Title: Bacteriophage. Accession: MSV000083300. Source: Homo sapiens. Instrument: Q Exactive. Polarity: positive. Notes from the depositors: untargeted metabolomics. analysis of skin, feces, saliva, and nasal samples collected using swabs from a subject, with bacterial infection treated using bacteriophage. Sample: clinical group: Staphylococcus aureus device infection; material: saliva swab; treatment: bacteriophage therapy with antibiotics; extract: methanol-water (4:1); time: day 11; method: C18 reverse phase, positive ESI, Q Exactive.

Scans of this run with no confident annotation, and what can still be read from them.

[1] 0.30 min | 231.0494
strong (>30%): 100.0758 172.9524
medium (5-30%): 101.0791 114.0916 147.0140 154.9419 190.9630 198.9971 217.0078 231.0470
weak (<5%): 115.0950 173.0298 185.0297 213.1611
Formula: undetermined. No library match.

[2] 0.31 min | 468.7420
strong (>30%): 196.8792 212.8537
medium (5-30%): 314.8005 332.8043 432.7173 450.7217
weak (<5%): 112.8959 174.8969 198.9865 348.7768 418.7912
Likely inorganic or metal-containing ion. Confidence 0.80.

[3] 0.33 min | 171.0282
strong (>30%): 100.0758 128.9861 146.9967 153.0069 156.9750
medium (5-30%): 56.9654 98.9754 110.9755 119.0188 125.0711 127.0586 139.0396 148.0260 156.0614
Fragments with one fitting formula: 139.0396 C7H7O3+. Formula: undetermined. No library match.

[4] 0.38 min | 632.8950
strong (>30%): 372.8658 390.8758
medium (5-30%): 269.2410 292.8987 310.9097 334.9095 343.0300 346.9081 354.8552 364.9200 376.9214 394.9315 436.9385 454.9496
Likely inorganic or metal-containing ion. Confidence 0.80.

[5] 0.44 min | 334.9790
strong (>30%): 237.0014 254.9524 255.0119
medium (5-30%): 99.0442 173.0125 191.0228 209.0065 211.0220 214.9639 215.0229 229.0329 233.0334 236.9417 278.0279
Losses from the precursor: HPO3 to 255.0119, H3PO4 to 237.0014. Fragments with one fitting formula: 99.0442 C5H7O2+. Formula: undetermined. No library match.

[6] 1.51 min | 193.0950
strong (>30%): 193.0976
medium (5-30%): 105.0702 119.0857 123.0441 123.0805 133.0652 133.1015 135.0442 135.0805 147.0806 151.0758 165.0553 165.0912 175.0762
Fragments with one fitting formula: 123.0805 C8H11O+. Formula: undetermined. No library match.

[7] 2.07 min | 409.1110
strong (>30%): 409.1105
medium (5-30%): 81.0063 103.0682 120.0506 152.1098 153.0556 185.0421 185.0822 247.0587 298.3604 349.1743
Ion formula probably C17H22NaO10+.

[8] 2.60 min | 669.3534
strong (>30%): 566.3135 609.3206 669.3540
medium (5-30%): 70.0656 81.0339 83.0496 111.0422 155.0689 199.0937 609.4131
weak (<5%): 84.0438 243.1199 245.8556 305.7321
Tentatively Capreomycin, NCCCC(N)CC(=O)NCC1NC(=O)C(CO)NC(=O)C(N)CNC(=O)C(C2CCN=C(N)N2)NC(=O)C(=CNC(N)=O)NC1=O or a related isomer (C25H44N14O8, [M+H]+). Confidence 0.66.
Fragment ions: 669.3540 = precursor; 609.3206 = C24H41N12O7+ loss of CH4N2O; 566.3135 = C18H40N13O8+ loss of C7H5N; 84.0438 = C4H6NO+; 83.0496 = C5H7O+; 81.0339 = C5H5O+; 70.0656 = C4H8N+

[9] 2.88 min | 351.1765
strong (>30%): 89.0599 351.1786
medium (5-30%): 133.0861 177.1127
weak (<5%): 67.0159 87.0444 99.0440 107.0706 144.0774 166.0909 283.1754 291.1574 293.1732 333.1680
Fragments with one fitting formula: 133.0861 C6H13O3+, 89.0599 C4H9O2+. Possible markers: 133.0861 (polyethylene glycol unit), 89.0599 (polyethylene glycol unit). Formula: undetermined. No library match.

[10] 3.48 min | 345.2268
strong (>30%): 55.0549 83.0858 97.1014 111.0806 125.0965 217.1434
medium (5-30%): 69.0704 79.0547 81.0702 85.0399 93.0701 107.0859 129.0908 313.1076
Ion formula probably C18H33O6+.
Fragment ions: 217.1434 = C11H21O4+ loss of C7H12O2; 129.0908 = C7H13O2+; 125.0965 = C8H13O+; 111.0806 = C7H11O+; 107.0859 = C8H11+; 97.1014 = C7H13+; 93.0701 = C7H9+; 83.0858 = C6H11+; 81.0702 = C6H9+; 79.0547 = C6H7+; 69.0704 = C5H9+; 55.0549 = C4H7+

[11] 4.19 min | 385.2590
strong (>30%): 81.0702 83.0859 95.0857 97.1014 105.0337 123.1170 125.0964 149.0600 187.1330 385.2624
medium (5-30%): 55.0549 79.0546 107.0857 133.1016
Ion formula probably C21H37O6+. Confidence 0.81.
Fragment ions: 385.2624 = precursor; 187.1330 = C10H19O3+ loss of C11H18O3; 149.0600 = C9H9O2+; 133.1016 = C10H13+; 125.0964 = C8H13O+; 123.1170 = C9H15+; 107.0857 = C8H11+; 105.0337 = C7H5O+; 97.1014 = C7H13+; 95.0857 = C7H11+; 83.0859 = C6H11+; 81.0702 = C6H9+; 79.0546 = C6H7+; 55.0549 = C4H7+

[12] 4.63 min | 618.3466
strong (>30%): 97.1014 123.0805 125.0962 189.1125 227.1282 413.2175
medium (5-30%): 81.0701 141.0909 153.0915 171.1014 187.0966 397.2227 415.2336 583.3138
Fragments with one fitting formula: 153.0915 C9H13O2+, 141.0909 C8H13O2+, 125.0962 C8H13O+, 123.0805 C8H11O+, 97.1014 C7H13+, 81.0701 C6H9+. Tentative formulas, best first: C30H52NO12+ 0.17. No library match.

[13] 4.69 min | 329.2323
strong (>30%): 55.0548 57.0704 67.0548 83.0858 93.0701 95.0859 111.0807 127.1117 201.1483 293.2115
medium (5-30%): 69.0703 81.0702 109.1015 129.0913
Ion formula probably C18H33O5+. Confidence 0.81.
Fragment ions: 293.2115 = C18H29O3+ loss of 2 H2O; 201.1483 = C11H21O3+ loss of C7H12O2; 129.0913 = C7H13O2+; 127.1117 = C8H15O+; 111.0807 = C7H11O+; 109.1015 = C8H13+; 95.0859 = C7H11+; 93.0701 = C7H9+; 83.0858 = C6H11+; 81.0702 = C6H9+; 69.0703 = C5H9+; 67.0548 = C5H7+; 57.0704 = C4H9+; 55.0548 = C4H7+

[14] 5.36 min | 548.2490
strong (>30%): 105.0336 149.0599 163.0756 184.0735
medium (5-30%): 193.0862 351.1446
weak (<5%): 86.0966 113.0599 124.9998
Tentative formulas, best first: C28H38NO10+ 0.85. The first would be C28H34O10 as [M+NH4]+. Assuming C28H38NO10+: fragments: 351.1446 C18H23O7+, 193.0862 C11H13O3+, 163.0756 C10H11O2+, 149.0599 C9H9O2+, 105.0336 C7H5O+. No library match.

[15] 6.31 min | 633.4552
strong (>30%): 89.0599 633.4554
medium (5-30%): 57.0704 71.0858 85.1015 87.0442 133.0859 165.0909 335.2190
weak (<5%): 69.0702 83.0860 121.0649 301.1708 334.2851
Ion C32H66NaO10+, likely [M+Na]+ of C32H66O10; structure open. Likely class: Organooxygen compounds. Another ion of the same compound would help confirm this. Confidence 0.85.
Fragment ions: 633.4554 = precursor; 165.0909 = C10H13O2+; 133.0859 = C6H13O3+; 121.0649 = C8H9O+; 89.0599 = C4H9O2+; 87.0442 = C4H7O2+; 85.1015 = C6H13+; 83.0860 = C6H11+; 71.0858 = C5H11+; 69.0702 = C5H9+; 57.0704 = C4H9+
